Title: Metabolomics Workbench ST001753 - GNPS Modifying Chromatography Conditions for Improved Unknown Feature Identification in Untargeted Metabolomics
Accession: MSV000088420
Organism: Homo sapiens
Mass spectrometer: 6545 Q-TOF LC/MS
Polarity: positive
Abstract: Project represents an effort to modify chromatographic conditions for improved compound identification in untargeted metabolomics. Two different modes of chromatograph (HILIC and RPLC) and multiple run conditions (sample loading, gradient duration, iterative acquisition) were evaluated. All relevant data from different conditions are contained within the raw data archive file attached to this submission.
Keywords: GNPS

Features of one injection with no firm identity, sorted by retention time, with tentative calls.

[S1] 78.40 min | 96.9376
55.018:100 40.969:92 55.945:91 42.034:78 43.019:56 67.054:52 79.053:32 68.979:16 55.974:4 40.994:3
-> Not annotated.

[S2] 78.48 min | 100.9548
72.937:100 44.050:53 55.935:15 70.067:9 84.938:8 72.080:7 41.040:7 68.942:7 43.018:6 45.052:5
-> Unknown.

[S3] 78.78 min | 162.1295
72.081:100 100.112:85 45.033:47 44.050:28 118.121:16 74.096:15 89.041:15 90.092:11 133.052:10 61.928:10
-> Fragments with one fitting formula: 100.112 C6H14N+, 74.096 C4H12N+, 72.081 C4H10N+, 44.050 C2H6N+.

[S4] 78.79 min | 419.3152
149.021:100 71.085:87[C5H11+] 85.101:60[C6H13+] 57.070:41[C4H9+] 163.061:8 108.042:7 64.975:7 90.976:6 222.887:5 164.058:5
-> Best ion formula, uncertain: C26H43O4+. This spectrum alone may not be enough to confirm it. (p = 0.76)

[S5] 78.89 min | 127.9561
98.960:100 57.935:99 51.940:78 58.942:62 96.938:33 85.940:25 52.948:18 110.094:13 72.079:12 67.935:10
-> Reads as inorganic or metal-containing ion. (p = 0.80)

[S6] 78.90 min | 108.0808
108.080:100[C7H10N+ precursor] 65.037:18 67.054:17[C5H7+ (C2H3N lost)] 92.048:13[C6H6N+ (CH4 lost)] 80.049:10[C5H6N+ (C2H4 lost)] 41.039:10[C3H5+ (C4H5N lost)] 42.034:4[C2H4N+ (C5H6 lost)] 106.061:4 93.055:4 81.068:2
-> Best ion formula, uncertain: C7H10N+. This spectrum alone may not be enough to confirm it. (p = 0.84)

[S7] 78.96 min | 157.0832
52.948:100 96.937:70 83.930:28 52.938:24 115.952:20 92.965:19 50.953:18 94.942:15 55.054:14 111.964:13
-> Reads as inorganic or metal-containing ion. (p = 0.80)

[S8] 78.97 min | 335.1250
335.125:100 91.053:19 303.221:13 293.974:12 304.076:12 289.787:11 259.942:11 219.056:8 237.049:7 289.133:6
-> No confident match or formula.

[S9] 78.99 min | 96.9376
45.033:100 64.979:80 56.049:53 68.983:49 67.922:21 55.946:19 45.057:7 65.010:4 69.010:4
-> Unknown.

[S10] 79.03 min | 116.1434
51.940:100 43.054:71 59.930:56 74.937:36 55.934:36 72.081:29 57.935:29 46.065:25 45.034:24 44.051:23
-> Likely formula C7H17N ([M+H]+, ion C7H18N+). Some main peaks are unassigned, so the spectrum may be mixed.

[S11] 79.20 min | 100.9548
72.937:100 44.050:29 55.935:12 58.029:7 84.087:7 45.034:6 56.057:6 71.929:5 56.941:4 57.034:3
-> Unassigned.

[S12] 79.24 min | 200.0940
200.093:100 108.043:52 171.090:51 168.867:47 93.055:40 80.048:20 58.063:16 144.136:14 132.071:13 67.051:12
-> Fragments with one fitting formula: 93.055 C3H9O3+.

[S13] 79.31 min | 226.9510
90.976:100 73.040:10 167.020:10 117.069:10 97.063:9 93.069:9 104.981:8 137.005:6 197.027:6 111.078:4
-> Not annotated.

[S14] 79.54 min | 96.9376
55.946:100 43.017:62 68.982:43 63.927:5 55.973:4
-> Reads as inorganic or metal-containing ion. (p = 0.65)

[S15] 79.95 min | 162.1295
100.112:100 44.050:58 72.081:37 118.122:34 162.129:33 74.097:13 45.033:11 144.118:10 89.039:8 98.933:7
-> Fragments with one fitting formula: 100.112 C6H14N+, 89.039 C7H5+, 74.097 C4H12N+, 72.081 C4H10N+, 44.050 C2H6N+.

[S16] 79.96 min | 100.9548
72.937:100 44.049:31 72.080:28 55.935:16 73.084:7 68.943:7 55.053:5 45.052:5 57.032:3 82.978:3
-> No confident match or formula.

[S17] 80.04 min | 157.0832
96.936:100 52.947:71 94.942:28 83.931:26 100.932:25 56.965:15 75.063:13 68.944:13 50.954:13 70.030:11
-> Reads as inorganic or metal-containing ion. (p = 0.80)

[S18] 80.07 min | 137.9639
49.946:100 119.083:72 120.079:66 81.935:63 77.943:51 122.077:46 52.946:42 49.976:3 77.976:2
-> Reads as inorganic or metal-containing ion. (p = 0.80)

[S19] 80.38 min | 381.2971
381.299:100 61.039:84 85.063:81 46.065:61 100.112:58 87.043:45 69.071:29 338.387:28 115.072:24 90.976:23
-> Fragments with one fitting formula: 100.112 C6H14N+, 87.043 C4H7O2+, 46.065 C2H8N+.

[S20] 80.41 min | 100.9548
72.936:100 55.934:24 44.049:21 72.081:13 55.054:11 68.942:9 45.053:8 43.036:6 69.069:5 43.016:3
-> Mass differences fit CH3NO to 55.934.

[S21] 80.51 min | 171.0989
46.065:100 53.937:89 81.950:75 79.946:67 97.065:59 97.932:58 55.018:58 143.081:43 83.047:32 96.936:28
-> Fragments with one fitting formula: 143.081 C6H11N2O2+, 46.065 C2H8N+.

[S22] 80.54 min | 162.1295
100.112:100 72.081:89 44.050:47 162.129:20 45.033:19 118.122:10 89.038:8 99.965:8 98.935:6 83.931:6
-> Fragments with one fitting formula: 100.112 C6H14N+, 72.081 C4H10N+, 44.050 C2H6N+.

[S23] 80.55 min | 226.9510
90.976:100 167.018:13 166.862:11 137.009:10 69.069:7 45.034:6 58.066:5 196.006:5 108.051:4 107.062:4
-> Unassigned.

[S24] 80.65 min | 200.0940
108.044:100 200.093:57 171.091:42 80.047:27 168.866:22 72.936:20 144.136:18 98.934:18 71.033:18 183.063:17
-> Fragments with one fitting formula: 171.091 C11H11N2+.

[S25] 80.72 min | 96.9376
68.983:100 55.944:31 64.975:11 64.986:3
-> Reads as inorganic or metal-containing ion. (p = 0.65)

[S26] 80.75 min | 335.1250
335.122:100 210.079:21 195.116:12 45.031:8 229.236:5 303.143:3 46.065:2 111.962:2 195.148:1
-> Fragments with one fitting formula: 46.065 C2H8N+.

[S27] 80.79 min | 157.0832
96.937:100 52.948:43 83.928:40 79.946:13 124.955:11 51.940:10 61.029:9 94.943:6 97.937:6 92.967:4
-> Reads as inorganic or metal-containing ion. (p = 0.80)

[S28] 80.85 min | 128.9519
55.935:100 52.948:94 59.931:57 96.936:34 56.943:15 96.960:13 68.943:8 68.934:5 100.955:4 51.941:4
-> Reads as inorganic or metal-containing ion. (p = 0.80)

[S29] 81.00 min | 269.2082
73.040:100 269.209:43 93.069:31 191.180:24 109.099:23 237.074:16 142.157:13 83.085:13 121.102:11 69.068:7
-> Fragments with one fitting formula: 93.069 C7H9+.

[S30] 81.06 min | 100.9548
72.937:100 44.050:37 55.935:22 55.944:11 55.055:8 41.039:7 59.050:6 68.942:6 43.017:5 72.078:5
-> No annotation.

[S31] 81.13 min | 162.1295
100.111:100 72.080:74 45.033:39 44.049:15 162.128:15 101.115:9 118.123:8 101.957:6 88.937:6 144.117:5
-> Fragments with one fitting formula: 72.080 C4H10N+, 44.049 C2H6N+.

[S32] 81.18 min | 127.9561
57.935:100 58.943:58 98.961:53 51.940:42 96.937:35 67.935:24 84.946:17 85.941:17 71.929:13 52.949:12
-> Reads as inorganic or metal-containing ion. (p = 0.80)

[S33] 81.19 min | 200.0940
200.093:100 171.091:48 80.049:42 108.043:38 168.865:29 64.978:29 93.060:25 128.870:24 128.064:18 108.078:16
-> Fragments with one fitting formula: 171.091 C11H11N2+, 80.049 C5H6N+.

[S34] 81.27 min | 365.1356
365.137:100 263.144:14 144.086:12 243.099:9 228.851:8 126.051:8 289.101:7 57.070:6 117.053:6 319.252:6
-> Best ion formula, uncertain: C20H22NaO5+.
